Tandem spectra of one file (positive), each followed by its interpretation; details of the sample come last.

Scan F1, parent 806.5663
67.054/8.8% C5H7+
69.070/5.4% C5H9+
81.070/11.6% C6H9+
86.096/43.6% C5H12N+
95.086/9.4% C7H11+
109.101/4.7% C8H13+
146.982/100.0% C2H5NaO4P+
184.073/6.7%
188.008/4.9% C4H8NNaO4P+
601.519/9.0%
622.489/4.9%
623.500/33.0%
624.503/7.8%
747.492/24.6% C41H73NaO8P+ loss of C3H9N
748.494/6.3%
806.565/29.8% C44H82NNaO8P+ (precursor)
-> Ion C44H82NNaO8P+, likely [M+Na]+ of C44H82NO8P; structure open. Likely class: Glycerophospholipids. (p = 0.84). RT = 533 s

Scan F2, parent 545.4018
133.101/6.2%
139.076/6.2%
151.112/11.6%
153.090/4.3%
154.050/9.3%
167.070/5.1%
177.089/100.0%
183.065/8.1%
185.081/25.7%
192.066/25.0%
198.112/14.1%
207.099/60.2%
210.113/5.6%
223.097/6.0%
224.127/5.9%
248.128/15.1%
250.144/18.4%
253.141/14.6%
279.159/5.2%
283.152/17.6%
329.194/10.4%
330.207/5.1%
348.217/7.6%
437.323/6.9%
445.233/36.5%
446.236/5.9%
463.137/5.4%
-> Fragments with one fitting formula: 154.050 C7H8NO3+, 151.112 C10H15O+, 139.076 C8H11O2+, 133.101 C10H13+. No confident formula. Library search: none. RT = 535 s

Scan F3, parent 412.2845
119.086/4.6% C9H11+
143.086/8.6% C11H11+
170.118/17.3% C9H16NO2+
182.118/71.8% C10H16NO2+
183.121/4.6%
196.097/10.1% C10H14NO3+
196.133/8.1% C11H18NO2+
201.164/5.2% C15H21+
213.164/13.6% C16H21+
214.107/100.0%
215.111/6.6%
217.195/8.2% C16H25+
224.165/6.7% C13H22NO2+
225.164/10.4% C17H21+
231.174/8.9% C16H23O+
243.174/4.2% C17H23O+
384.290/8.5% C25H38NO2+ loss of CO
394.274/26.5% C26H36NO2+ loss of H2O
395.277/5.0%
412.284/57.7% C26H38NO3+ (precursor)
-> Composition C26H38NO3+; not identified further. Likely class: Prenol lipids. (p = 0.99). RT = 519 s

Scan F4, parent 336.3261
55.054/24.2% C4H7+
57.070/20.1% C4H9+
67.054/33.5% C5H7+
69.070/53.4% C5H9+
71.086/13.8% C5H11+
81.070/68.5% C6H9+
83.086/58.5% C6H11+
93.070/15.6% C7H9+
95.086/74.5% C7H11+
97.065/9.6% C6H9O+
97.101/50.7% C7H13+
100.076/11.9% C5H10NO+
107.086/15.8% C8H11+
109.101/53.8% C8H13+
111.117/18.5% C8H15+
114.091/15.7% C6H12NO+
119.086/10.1% C9H11+
121.101/24.8% C9H13+
123.117/34.5% C9H15+
128.107/10.6% C7H14NO+
133.101/13.3% C10H13+
135.117/22.9% C10H15+
137.132/17.4% C10H17+
147.117/13.0% C11H15+
149.132/13.6% C11H17+
151.148/9.1% C11H19+
161.133/12.1% C12H17+
163.148/9.9% C12H19+
229.959/65.4%
238.996/17.2%
295.059/18.2%
301.289/34.7% C22H37+ loss of H2O + NH3
313.069/35.1%
319.299/100.0% C22H39O+ loss of NH3
320.303/13.5%
336.326/64.8% C22H42NO+ (precursor)
-> A weak lead: FA 22:2 amide, C22H41NO, [M+H]+. (p = 0.90). RT = 526 s

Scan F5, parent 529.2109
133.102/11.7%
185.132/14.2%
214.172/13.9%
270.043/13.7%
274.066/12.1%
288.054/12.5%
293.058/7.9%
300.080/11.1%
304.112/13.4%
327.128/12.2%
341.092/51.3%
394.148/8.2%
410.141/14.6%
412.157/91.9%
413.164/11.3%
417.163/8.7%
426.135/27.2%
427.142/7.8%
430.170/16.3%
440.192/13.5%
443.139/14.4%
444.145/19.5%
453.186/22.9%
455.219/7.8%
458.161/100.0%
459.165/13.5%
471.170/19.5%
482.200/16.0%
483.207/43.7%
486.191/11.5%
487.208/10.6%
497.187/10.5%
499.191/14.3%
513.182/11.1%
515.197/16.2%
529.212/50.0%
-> Neutral losses: CH2O2 to 483.207. Fragments with one fitting formula: 133.102 C10H13+. No confident formula. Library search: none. RT = 518 s

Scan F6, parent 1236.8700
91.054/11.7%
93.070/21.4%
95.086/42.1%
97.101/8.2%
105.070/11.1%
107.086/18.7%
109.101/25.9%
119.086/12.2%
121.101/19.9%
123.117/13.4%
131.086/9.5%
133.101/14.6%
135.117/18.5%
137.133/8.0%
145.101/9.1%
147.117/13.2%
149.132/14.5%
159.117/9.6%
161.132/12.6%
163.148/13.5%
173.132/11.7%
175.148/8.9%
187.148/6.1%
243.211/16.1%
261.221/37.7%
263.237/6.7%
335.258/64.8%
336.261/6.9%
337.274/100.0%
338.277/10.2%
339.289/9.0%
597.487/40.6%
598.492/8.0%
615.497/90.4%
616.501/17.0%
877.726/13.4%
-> Fragments with one fitting formula: 173.132 C13H17+, 163.148 C12H19+, 161.132 C12H17+, 159.117 C12H15+, 149.132 C11H17+, 147.117 C11H15+, 145.101 C11H13+, 137.133 C10H17+, 135.117 C10H15+, 133.101 C10H13+, 131.086 C10H11+, 123.117 C9H15+, 121.101 C9H13+, 119.086 C9H11+, 109.101 C8H13+, 107.086 C8H11+, 105.070 C8H9+, 97.101 C7H13+, 95.086 C7H11+, 93.070 C7H9+, 91.054 C7H7+. No confident formula. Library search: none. RT = 530 s

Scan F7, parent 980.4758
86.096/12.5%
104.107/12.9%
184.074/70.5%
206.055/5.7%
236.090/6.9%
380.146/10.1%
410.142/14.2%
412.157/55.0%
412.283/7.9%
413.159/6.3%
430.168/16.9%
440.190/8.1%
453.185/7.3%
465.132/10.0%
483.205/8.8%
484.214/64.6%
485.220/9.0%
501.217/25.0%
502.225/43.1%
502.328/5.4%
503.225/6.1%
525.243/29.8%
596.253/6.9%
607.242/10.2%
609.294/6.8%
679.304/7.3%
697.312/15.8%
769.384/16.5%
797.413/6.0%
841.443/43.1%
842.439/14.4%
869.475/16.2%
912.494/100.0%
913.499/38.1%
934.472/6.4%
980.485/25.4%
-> Fragments with one fitting formula: 104.107 C5H14NO+, 86.096 C5H12N+. No confident formula. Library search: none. RT = 528 s

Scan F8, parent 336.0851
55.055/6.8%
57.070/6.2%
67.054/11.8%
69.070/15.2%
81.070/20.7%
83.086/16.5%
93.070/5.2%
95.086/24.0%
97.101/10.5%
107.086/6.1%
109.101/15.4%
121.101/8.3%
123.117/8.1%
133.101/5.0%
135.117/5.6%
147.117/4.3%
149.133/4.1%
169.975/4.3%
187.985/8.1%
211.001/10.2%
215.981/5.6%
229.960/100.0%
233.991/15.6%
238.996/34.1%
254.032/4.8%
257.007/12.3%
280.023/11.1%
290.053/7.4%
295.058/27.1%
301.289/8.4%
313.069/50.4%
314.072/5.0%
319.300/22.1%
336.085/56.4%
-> Neutral losses: C4H8 to 280.023. Fragments with one fitting formula: 135.117 C10H15+, 123.117 C9H15+, 121.101 C9H13+, 109.101 C8H13+, 107.086 C8H11+, 97.101 C7H13+, 95.086 C7H11+, 93.070 C7H9+, 83.086 C6H11+, 81.070 C6H9+, 69.070 C5H9+, 67.054 C5H7+, 57.070 C4H9+, 55.055 C4H7+. No confident formula. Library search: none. RT = 534 s

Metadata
Mass spectrometer: Q Exactive
Study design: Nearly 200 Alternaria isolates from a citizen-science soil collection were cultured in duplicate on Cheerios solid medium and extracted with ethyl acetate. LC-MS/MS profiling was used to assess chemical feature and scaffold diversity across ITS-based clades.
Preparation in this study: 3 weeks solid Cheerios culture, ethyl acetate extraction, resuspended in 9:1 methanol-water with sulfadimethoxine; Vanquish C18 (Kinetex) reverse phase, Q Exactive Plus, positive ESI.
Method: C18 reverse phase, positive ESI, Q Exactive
Extract: ethyl acetate
Material: altertoxin II
Run type: standard
Dataset: Chemical and Genetic Fungal Diversity
